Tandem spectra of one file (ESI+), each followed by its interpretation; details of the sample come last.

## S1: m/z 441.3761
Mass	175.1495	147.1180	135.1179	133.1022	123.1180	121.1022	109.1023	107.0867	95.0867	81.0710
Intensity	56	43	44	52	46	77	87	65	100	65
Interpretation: Not annotated. Observed at 469 s.

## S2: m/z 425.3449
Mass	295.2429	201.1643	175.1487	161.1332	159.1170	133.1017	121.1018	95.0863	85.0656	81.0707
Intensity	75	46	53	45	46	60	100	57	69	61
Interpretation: Small ions: 161.1332 C12H17+, 159.1170 C12H15+, 95.0863 C7H11+, 85.0656 C5H9O+, 81.0707 C6H9+. Observed at 469 s.

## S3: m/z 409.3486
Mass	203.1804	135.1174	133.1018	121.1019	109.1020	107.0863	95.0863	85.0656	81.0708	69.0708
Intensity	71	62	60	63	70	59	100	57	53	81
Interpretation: Small ions: 109.1020 C8H13+, 107.0863 C8H11+, 95.0863 C7H11+, 85.0656 C5H9O+, 81.0708 C6H9+, 69.0708 C5H9+. Observed at 471 s.

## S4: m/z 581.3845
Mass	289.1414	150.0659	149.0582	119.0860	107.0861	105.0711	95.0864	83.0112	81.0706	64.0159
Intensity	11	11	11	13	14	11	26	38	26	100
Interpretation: Small ions: 119.0860 C9H11+, 107.0861 C8H11+, 95.0864 C7H11+, 81.0706 C6H9+. Observed at 471 s.

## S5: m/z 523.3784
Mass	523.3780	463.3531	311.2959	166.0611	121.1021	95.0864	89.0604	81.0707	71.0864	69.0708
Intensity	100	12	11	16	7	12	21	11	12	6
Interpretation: Small ions: 95.0864 C7H11+, 89.0604 C4H9O2+, 81.0707 C6H9+, 71.0864 C5H11+, 69.0708 C5H9+. Observed at 471 s.

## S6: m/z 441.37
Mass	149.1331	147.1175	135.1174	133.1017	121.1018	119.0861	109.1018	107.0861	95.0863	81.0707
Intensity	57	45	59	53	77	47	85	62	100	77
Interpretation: Small ions: 149.1331 C11H17+, 119.0861 C9H11+, 109.1018 C8H13+, 107.0861 C8H11+, 95.0863 C7H11+, 81.0707 C6H9+. Observed at 472 s.

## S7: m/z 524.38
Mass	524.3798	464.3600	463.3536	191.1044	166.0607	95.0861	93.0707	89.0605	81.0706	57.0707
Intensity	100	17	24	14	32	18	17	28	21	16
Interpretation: Small ions: 95.0861 C7H11+, 93.0707 C7H9+, 89.0605 C4H9O2+, 81.0706 C6H9+, 57.0707 C4H9+. Observed at 472 s.

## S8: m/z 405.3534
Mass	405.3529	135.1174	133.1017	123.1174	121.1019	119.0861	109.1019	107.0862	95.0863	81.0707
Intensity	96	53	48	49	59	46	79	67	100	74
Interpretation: Small ions: 119.0861 C9H11+, 109.1019 C8H13+, 107.0862 C8H11+, 95.0863 C7H11+, 81.0707 C6H9+. Observed at 472 s.

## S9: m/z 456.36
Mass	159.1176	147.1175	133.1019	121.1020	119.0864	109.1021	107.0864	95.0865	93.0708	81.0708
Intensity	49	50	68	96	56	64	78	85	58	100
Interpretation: Small ions: 159.1176 C12H15+, 119.0864 C9H11+, 109.1021 C8H13+, 107.0864 C8H11+, 95.0865 C7H11+, 93.0708 C7H9+, 81.0708 C6H9+. Observed at 474 s.

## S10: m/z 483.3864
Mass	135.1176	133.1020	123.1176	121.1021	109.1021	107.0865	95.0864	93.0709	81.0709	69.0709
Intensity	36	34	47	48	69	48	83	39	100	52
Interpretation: Small ions: 109.1021 C8H13+, 107.0865 C8H11+, 95.0864 C7H11+, 93.0709 C7H9+. Observed at 475 s.

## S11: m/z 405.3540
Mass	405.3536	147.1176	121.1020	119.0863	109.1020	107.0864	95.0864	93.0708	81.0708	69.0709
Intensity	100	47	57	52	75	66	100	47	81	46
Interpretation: Small ions: 119.0863 C9H11+, 109.1020 C8H13+, 107.0864 C8H11+, 95.0864 C7H11+, 93.0708 C7H9+, 81.0708 C6H9+. Observed at 476 s.

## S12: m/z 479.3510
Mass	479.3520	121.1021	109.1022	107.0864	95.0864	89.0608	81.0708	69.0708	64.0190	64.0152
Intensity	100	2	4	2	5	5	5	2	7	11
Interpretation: Small ions: 109.1022 C8H13+, 107.0864 C8H11+, 95.0864 C7H11+, 81.0708 C6H9+, 69.0708 C5H9+, 64.0190 C4H2N+. Observed at 476 s.

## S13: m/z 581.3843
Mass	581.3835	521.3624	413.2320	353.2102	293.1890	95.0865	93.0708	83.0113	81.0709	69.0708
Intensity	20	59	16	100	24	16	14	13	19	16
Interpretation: Small ions: 95.0865 C7H11+, 93.0708 C7H9+, 81.0709 C6H9+, 69.0708 C5H9+. Observed at 476 s.

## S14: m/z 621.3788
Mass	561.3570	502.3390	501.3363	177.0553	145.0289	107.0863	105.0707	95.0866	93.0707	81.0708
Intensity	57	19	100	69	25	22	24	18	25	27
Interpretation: Small ions: 107.0863 C8H11+, 105.0707 C8H9+, 93.0707 C7H9+, 81.0708 C6H9+. Observed at 477 s.

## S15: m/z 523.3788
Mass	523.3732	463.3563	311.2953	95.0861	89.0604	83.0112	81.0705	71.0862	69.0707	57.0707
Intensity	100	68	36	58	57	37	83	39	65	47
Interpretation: Small ions: 95.0861 C7H11+, 89.0604 C4H9O2+, 81.0705 C6H9+, 71.0862 C5H11+, 69.0707 C5H9+, 57.0707 C4H9+. Observed at 478 s.

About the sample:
Source: Euphorbiaceae
Acquired on: Q-Exactive Plus
Preparation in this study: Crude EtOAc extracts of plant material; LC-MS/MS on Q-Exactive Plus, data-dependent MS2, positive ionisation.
Material: plant crude extract
Extract: ethyl acetate
Method: Q-Exactive Plus, ddMS2, positive mode
Setting: New Caledonia
Dataset: New Caledonian Euphorbiaceae part2
